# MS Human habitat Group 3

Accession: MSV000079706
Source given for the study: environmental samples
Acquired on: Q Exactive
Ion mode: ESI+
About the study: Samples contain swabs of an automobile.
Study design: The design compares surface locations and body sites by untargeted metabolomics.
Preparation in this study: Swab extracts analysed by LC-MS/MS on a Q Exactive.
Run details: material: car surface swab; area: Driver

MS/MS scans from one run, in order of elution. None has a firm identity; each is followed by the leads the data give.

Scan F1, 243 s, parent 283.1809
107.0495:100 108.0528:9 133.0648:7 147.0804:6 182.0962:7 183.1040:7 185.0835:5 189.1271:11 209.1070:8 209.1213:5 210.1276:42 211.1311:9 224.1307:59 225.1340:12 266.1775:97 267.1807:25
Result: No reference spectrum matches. Tentative formulas, best first: C18H23N2O+ (74% of fragment height). If right, neutral C18H22N2O, [M+H]+. Assuming C18H23N2O+: assigned ions: 210.1276 C15H16N+, 209.1070 C14H13N2+, 189.1271 C13H17O+, 182.0962 C13H12N+, 147.0804 C10H11O+, 133.0648 C9H9O+, 107.0495 C7H7O+.

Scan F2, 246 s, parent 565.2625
81.0705:14[C6H9+] 93.0705:8[C7H9+] 107.0858:7[C8H11+] 121.1012:6[C9H13+] 123.1171:22[C9H15+] 125.0966:7[C8H13O+] 149.0962:18[C10H13O+] 235.0956:7[C13H15O4+] 247.0963:24[C14H15O4+] 259.0962:9[C15H15O4+] 273.1118:7[C16H17O4+] 277.1070:100[C15H17O5+] 278.1102:25 287.1281:11[C17H19O4+] 301.1069:31[C17H17O5+] 302.1102:7 325.1066:15 343.1176:86[C19H19O6+] 344.1210:27 361.1282:7[C19H21O7+] 529.2427:14[C29H37O9+ (loss of 2 H2O)] 547.2482:7
Result: Best ion formula, uncertain: C29H41O11+.
Candidates for C29H40O11 [M+H]+, with the chance of each: CCC(C)C(=O)OC1C(=O)OC2C(OC(=O)C(C)CC)C3C(C)=CC(=O)C(O)C3C3C(O)C(O)C4(C)OCC23C14, p=0.15 | CC(C)Cc1cc(=O)c2c(O)cc(O)c(C3OC(CO)C(O)C(O)C3OC(=O)C3CCC(C(C)(C)O)CC3)c2o1 (in silico), p=0.04 | something else, p=0.81

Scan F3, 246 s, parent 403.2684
81.0705:1[C6H9+] 83.0860:1[C6H11+] 93.0704:1[C7H9+] 95.0498:1[C6H7O+] 95.0860:2[C7H11+] 97.1015:1[C7H13+] 99.0444:1[C5H7O2+] 107.0859:1[C8H11+] 109.0653:1[C7H9O+] 109.1016:1[C8H13+] 119.0858:1[C9H11+] 121.1017:1[C9H13+] 123.0806:1[C8H11O+] 125.0962:2[C8H13O+] 149.0960:1[C10H13O+] 189.1145:1 213.1122:1[C11H17O4+ (loss of C8H23NaO3)] 227.1274:1 270.2426:4 271.2464:1 385.2246:1 403.2666:100[C19H40NaO7+ precursor]
Result: Likely formula C19H40O7 ([M+Na]+, ion C19H40NaO7+). This ion alone may not settle the call.

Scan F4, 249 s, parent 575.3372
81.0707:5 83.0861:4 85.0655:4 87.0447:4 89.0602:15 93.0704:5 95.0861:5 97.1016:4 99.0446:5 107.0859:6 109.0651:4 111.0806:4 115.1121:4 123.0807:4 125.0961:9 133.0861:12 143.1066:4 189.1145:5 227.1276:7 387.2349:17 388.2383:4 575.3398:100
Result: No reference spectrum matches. No formula scored well. Fragments with one fitting formula: 143.1066 C8H15O2+, 125.0961 C8H13O+, 123.0807 C8H11O+, 115.1121 C7H15O+, 111.0806 C7H11O+, 109.0651 C7H9O+, 107.0859 C8H11+, 99.0446 C5H7O2+, 97.1016 C7H13+, 95.0861 C7H11+, 93.0704 C7H9+, 89.0602 C4H9O2+, 87.0447 C4H7O2+, 85.0655 C5H9O+, 83.0861 C6H11+. Possible markers: 89.0602 (polyethylene glycol unit).

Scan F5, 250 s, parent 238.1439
81.0704:5[C6H9+ (loss of C7H11NO3)] 89.0602:5 93.0704:5[C7H9+ (loss of C6H11NO3)] 95.0859:6[C7H11+ (loss of C6H9NO3)] 105.0339:9[C7H5O+ (loss of C6H15NO2)] 107.0859:5[C8H11+ (loss of C5H9NO3)] 109.0651:7[C7H9O+ (loss of C6H11NO2)] 109.1015:7[C8H13+ (loss of C5H7NO3)] 119.0855:4[C9H11+ (loss of C4H9NO3)] 121.1012:5[C9H13+ (loss of C4H7NO3)] 136.1120:4[C9H14N+ (loss of C4H6O3)] 137.0961:5[C9H13O+ (loss of C4H7NO2)] 149.0597:10[C9H9O2+ (loss of C4H11NO)] 159.1166:5[C12H15+ (loss of CH5NO3)] 163.0751:6[C10H11O2+ (loss of C3H9NO)] 178.1225:100[C11H16NO+ (loss of C2H4O2)] 179.1259:13 181.0494:22 182.0529:9 219.1741:5 221.1529:5 238.1435:90[C13H20NO3+ precursor]
Result: The ion is C13H20NO3+. This scan alone may not settle the call.

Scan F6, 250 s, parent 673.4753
75.0447:65[C3H7O2+] 81.0706:14[C6H9+] 85.0655:14[C5H9O+] 89.0603:18[C4H9O2+] 95.0497:17[C6H7O+] 95.0860:15[C7H11+] 97.0652:37[C6H9O+] 99.0808:33[C6H11O+] 107.0869:13 113.0600:38[C6H9O2+] 115.0756:90[C6H11O2+] 116.0802:9 117.0913:74[C6H13O2+] 119.0870:10 123.0819:10 125.0976:13 133.0860:100 173.1172:61[C9H17O3+] 175.1325:20[C9H19O3+] 191.1276:41[C9H19O4+] 249.1699:15[C12H25O5+] 447.3468:16
Result: Likely formula C33H68O13 ([M+H]+, ion C33H69O13+).
Candidates for C33H68O13 [M+H]+, with the chance of each: CC(COCC(C)OC(C)COCC(C)OC(C)CO)OCC(O)COCC(C)OCC(C)OC(C)COCC(C)OC(C)CO, p=0.10 | something else, p=0.90

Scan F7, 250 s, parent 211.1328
81.0341:50[C5H5O+ (loss of C7H14O2)] 81.0705:41[C6H9+ (loss of C6H10O3)] 83.0498:32[C5H7O+ (loss of C7H12O2)] 83.0862:40[C6H11+ (loss of C6H8O3)] 91.0548:24[C7H7+ (loss of C5H12O3)] 93.0703:29[C7H9+ (loss of C5H10O3)] 94.0656:100 95.0497:33[C6H7O+ (loss of C6H12O2)] 95.0859:33[C7H11+ (loss of C5H8O3)] 99.0445:31[C5H7O2+ (loss of C7H12O)] 105.0339:34[C7H5O+ (loss of C5H14O2)] 105.0704:26[C8H9+ (loss of C4H10O3)] 107.0859:32[C8H11+ (loss of C4H8O3)] 111.0807:22[C7H11O+ (loss of C5H8O2)] 119.0859:26[C9H11+ (loss of C3H8O3)] 133.1011:33 147.1169:21[C11H15+ (loss of CH2O2 + H2O)] 149.0598:44[C9H9O2+ (loss of C3H10O)] 153.0910:30[C9H13O2+ (loss of C3H6O)] 175.1118:26[C12H15O+ (loss of 2 H2O)] 193.1222:62[C12H17O2+ (loss of H2O)] 211.1355:40[C12H19O3+ precursor]
Result: Likely formula C12H18O3 ([M+H]+, ion C12H19O3+).

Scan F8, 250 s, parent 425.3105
81.0704:29[C6H9+] 89.0602:67[C4H9O2+] 93.0703:33[C7H9+] 95.0860:47[C7H11+] 97.1016:25[C7H13+] 99.0445:37[C5H7O2+] 101.0601:55[C5H9O2+] 105.0701:25[C8H9+] 107.0859:34[C8H11+] 109.0650:32[C7H9O+] 109.1015:35[C8H13+] 115.1121:35[C7H15O+] 119.0858:31[C9H11+] 123.0442:31[C7H7O2+] 123.0806:25[C8H11O+] 125.0961:35[C8H13O+] 133.0859:35 133.1012:24 137.0962:27[C9H13O+] 205.0495:100 275.1281:31 357.0963:76
Result: The ion is C21H45O8+. This ion alone may not settle the call.

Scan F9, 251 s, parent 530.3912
87.0446:11[C4H7O2+] 89.0602:100[C4H9O2+] 93.0704:5[C7H9+] 95.0860:5[C7H11+] 99.0445:7[C5H7O2+] 101.0601:6[C5H9O2+] 103.0758:7[C5H11O2+] 107.0858:7[C8H11+] 109.0650:5[C7H9O+] 115.1120:53[C7H15O+] 116.1154:6 117.0913:10[C6H13O2+] 123.0805:5[C8H11O+] 125.0962:8[C8H13O+] 133.0860:72 147.1017:7[C7H15O3+] 173.1536:35[C10H21O2+] 177.1121:28[C8H17O4+] 191.1299:5 283.1745:5[C12H27O7+] 341.2170:11[C15H33O8+ (loss of C10H23NO2)] 447.3463:7
Result: Likely formula C25H52O10 ([M+NH4]+, ion C25H56NO10+).

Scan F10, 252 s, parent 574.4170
87.0446:14[C4H7O2+] 89.0602:100[C4H9O2+] 95.0861:7[C7H11+] 97.1017:8[C7H13+] 99.0455:6 101.0965:6[C6H13O+] 107.0859:8[C8H11+] 109.0652:6[C7H9O+] 115.1120:54[C7H15O+] 117.0913:10[C6H13O2+] 125.0962:11[C8H13O+] 131.0703:6[C6H11O3+] 133.0860:77 134.0893:7 139.0753:7[C8H11O2+] 143.1069:7[C8H15O2+] 173.1535:30[C10H21O2+] 177.1121:25[C8H17O4+] 221.1412:6 385.2427:7[C17H37O9+ (loss of C10H23NO2)] 387.2349:18 447.3463:6
Result: Best ion formula, uncertain: C27H60NO11+. This ion alone may not settle the call.

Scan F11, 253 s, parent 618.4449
87.0455:19 89.0602:100[C4H9O2+] 93.0704:7[C7H9+] 95.0507:6 95.0859:8[C7H11+] 97.1027:9 99.0446:9[C5H7O2+] 101.0601:8[C5H9O2+] 107.0861:8[C8H11+] 115.1120:46[C7H15O+] 117.0926:11 123.0821:7 125.0963:12[C8H13O+] 133.0860:73 135.0821:6 173.1537:26[C10H21O2+] 175.0986:6 177.1121:22[C8H17O4+] 227.1276:11[C12H19O4+] 429.2773:6 447.3449:9 618.4538:8
Result: Best ion formula, uncertain: C29H64NO12+. This spectrum alone may not be enough to confirm it.

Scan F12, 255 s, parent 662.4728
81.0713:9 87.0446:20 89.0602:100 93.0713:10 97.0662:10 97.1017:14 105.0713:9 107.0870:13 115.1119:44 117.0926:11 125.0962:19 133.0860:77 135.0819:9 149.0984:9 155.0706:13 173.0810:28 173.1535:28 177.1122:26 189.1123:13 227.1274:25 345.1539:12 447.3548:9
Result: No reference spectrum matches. No formula scored well. Fragments with one fitting formula: 155.0706 C8H11O3+, 125.0962 C8H13O+, 115.1119 C7H15O+, 97.1017 C7H13+, 89.0602 C4H9O2+, 87.0446 C4H7O2+. Possible markers: 89.0602 (polyethylene glycol unit).

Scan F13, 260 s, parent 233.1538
81.0704:8[C6H9+ (loss of C9H12O2)] 93.0704:8[C7H9+ (loss of C8H12O2)] 95.0860:14[C7H11+ (loss of C8H10O2)] 105.0703:13[C8H9+ (loss of C7H12O2)] 107.0858:10[C8H11+ (loss of C7H10O2)] 119.0856:10[C9H11+ (loss of C6H10O2)] 131.0856:7[C10H11+ (loss of C5H10O2)] 133.1012:13 135.1169:7[C10H15+ (loss of C5H6O2)] 145.1013:10[C11H13+ (loss of C4H8O2)] 147.1167:10[C11H15+ (loss of C4H6O2)] 157.1031:6 159.1167:8[C12H15+ (loss of C3H6O2)] 173.1325:12[C13H17+ (loss of C2H4O2)] 175.1120:12[C12H15O+ (loss of C3H6O)] 175.1485:7[C13H19+ (loss of C2H2O2)] 179.0338:100 187.1483:6[C14H19+ (loss of CH2O2)] 189.1637:13[C14H21+ (loss of CO2)] 215.1429:10[C15H19O+ (loss of H2O)] 217.1585:10 233.1575:20
Result: The ion is C15H21O2+.

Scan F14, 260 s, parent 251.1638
81.0705:34[C6H9+ (loss of C9H14O3)] 91.0548:80[C7H7+ (loss of C8H16O3)] 93.0704:37[C7H9+ (loss of C8H14O3)] 95.0860:42[C7H11+ (loss of C8H12O3)] 99.0445:46[C5H7O2+ (loss of C10H16O)] 105.0703:31[C8H9+ (loss of C7H14O3)] 107.0860:41[C8H11+ (loss of C7H12O3)] 109.1016:32[C8H13+ (loss of C7H10O3)] 119.0857:27[C9H11+ (loss of C6H12O3)] 121.1014:33[C9H13+ (loss of C6H10O3)] 123.0807:21[C8H11O+ (loss of C7H12O2)] 131.0858:21[C10H11+ (loss of C5H12O3)] 133.1013:55 145.1010:26[C11H13+ (loss of C4H10O3)] 147.1168:32[C11H15+ (loss of C4H8O3)] 173.1325:32[C13H17+ (loss of C2H6O3)] 175.1119:47[C12H15O+ (loss of C3H8O2)] 191.1429:21[C13H19O+ (loss of C2H4O2)] 193.1221:23[C12H17O2+ (loss of C3H6O)] 195.0289:100 233.1537:56[C15H21O2+ (loss of H2O)] 251.1676:39
Result: Likely formula C15H22O3 ([M+H]+, ion C15H23O3+).

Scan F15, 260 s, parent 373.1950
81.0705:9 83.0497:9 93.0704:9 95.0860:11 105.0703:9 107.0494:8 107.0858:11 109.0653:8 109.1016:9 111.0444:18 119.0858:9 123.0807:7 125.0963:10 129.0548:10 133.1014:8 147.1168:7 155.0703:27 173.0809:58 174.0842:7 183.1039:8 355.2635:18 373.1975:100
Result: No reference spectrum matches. No formula scored well. Fragments with one fitting formula: 155.0703 C8H11O3+, 147.1168 C11H15+, 129.0548 C6H9O3+, 125.0963 C8H13O+, 123.0807 C8H11O+, 119.0858 C9H11+, 111.0444 C6H7O2+, 109.1016 C8H13+, 109.0653 C7H9O+, 107.0858 C8H11+, 107.0494 C7H7O+, 105.0703 C8H9+, 95.0860 C7H11+, 93.0704 C7H9+, 83.0497 C5H7O+, 81.0705 C6H9+.

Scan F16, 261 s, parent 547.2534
81.0705:8[C6H9+] 93.0703:7[C7H9+] 97.1017:6[C7H13+] 99.0445:4[C5H7O2+] 107.0860:6[C8H11+] 121.1013:7[C9H13+] 123.1170:20[C9H15+] 125.0963:12[C8H13O+] 149.0962:6[C10H13O+] 151.1116:4[C10H15O+] 169.1222:5[C10H17O2+] 179.0338:100[C9H7O4+] 180.0372:10 181.0498:12[C9H9O4+] 189.1121:8[C9H17O4+] 227.1274:11[C12H19O4+] 235.0963:76[C13H15O4+] 236.0997:14 237.1129:5[C13H17O4+] 277.1440:5[C16H21O4+] 415.2322:9[C21H35O8+ (loss of C8H4O2)]
Result: Best ion formula, uncertain: C29H39O10+.

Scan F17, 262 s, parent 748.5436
75.0447:46[C3H7O2+] 81.0714:12 85.0661:9 87.0456:11 89.0612:15 95.0504:9 97.0663:26 99.0809:33[C6H11O+] 107.0870:10 113.0615:31 115.0757:100[C6H11O2+] 117.0913:80[C6H13O2+] 133.0860:93 134.0911:9 173.1174:73[C9H17O3+] 175.1354:29[C12H17N+•] 191.1279:47[C9H19O4+] 249.1699:24[C12H25O5+] 307.2114:18[C15H31O6+] 365.1282:10[C11H25O13+] 447.3556:15 601.1892:25
Result: Best ion formula, uncertain: C36H78NO14+.

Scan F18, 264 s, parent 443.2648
81.0705:10[C6H9+] 83.0498:6[C5H7O+] 89.0602:8[C4H9O2+] 93.0704:8[C7H9+] 95.0498:6[C6H7O+] 95.0860:10[C7H11+] 97.0653:7[C6H9O+] 99.0445:10[C5H7O2+] 105.0703:7[C8H9+] 107.0859:12[C8H11+] 109.0650:6[C7H9O+] 109.1017:6[C8H13+] 119.0858:7[C9H11+] 121.1015:6[C9H13+] 123.0809:6[C8H11O+] 125.0962:12[C8H13O+] 133.0649:21[C9H9O+] 133.1013:9 145.1010:6[C11H13+] 149.0959:6[C10H13O+] 335.2215:6[C20H31O4+ (loss of C3H8O4)] 443.2622:100[C23H39O8+ precursor]
Result: Best ion formula, uncertain: C23H39O8+. This scan alone may not settle the call.

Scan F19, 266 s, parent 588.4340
87.0446:12[C4H7O2+] 89.0602:100[C4H9O2+] 97.1016:7[C7H13+] 101.0601:7[C5H9O2+] 103.0758:10[C5H11O2+] 107.0858:5[C8H11+] 115.1120:55[C7H15O+] 117.0912:12[C6H13O2+] 123.0805:6[C8H11O+] 125.0962:10[C8H13O+] 131.1068:6[C7H15O2+] 133.0860:64 147.1033:10 170.1176:6[C9H16NO2+] 173.1535:35[C10H21O2+] 175.0986:5 177.1122:19[C8H17O4+] 189.1118:7[C9H17O4+] 191.1276:8[C9H19O4+] 227.1274:11[C12H19O4+] 447.3477:6 588.4277:10[C28H62NO11+ precursor]
Result: Best ion formula, uncertain: C28H62NO11+. This spectrum alone may not be enough to confirm it.
Candidates for C28H58O11 [M+NH4]+, with the chance of each: CCCCCCCCOCCOCCOCCOCCOCCOCCOCCOCCOCCOCCO, p=0.23 | something else, p=0.77

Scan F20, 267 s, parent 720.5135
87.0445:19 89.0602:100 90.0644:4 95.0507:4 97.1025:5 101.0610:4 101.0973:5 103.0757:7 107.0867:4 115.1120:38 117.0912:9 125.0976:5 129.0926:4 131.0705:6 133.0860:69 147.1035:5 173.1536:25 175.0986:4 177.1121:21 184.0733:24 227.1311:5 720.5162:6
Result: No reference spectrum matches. No formula scored well. Fragments with one fitting formula: 131.0705 C6H11O3+, 117.0912 C6H13O2+, 115.1120 C7H15O+, 103.0757 C5H11O2+, 89.0602 C4H9O2+, 87.0445 C4H7O2+. Possible markers: 89.0602 (polyethylene glycol unit).

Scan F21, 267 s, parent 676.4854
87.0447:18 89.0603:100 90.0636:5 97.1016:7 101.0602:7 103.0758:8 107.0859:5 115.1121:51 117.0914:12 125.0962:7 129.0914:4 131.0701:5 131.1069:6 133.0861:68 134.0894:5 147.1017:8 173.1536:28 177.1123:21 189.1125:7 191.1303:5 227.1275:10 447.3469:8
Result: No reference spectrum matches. No formula scored well. Fragments with one fitting formula: 147.1017 C7H15O3+, 131.1069 C7H15O2+, 125.0962 C8H13O+, 117.0914 C6H13O2+, 115.1121 C7H15O+, 107.0859 C8H11+, 103.0758 C5H11O2+, 101.0602 C5H9O2+, 97.1016 C7H13+, 89.0603 C4H9O2+, 87.0447 C4H7O2+. Possible markers: 89.0603 (polyethylene glycol unit).

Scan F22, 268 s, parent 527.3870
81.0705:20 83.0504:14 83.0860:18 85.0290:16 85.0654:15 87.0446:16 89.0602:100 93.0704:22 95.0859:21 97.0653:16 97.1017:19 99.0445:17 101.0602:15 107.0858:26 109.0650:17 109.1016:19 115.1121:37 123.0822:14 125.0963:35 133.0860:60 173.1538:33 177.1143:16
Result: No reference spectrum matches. No formula scored well. Fragments with one fitting formula: 173.1538 C10H21O2+, 125.0963 C8H13O+, 115.1121 C7H15O+, 109.1016 C8H13+, 109.0650 C7H9O+, 107.0858 C8H11+, 101.0602 C5H9O2+, 99.0445 C5H7O2+, 97.1017 C7H13+, 97.0653 C6H9O+, 95.0859 C7H11+, 93.0704 C7H9+, 89.0602 C4H9O2+, 87.0446 C4H7O2+, 85.0654 C5H9O+, 85.0290 C4H5O2+, 83.0860 C6H11+, 81.0705 C6H9+. Possible markers: 89.0602 (polyethylene glycol unit).
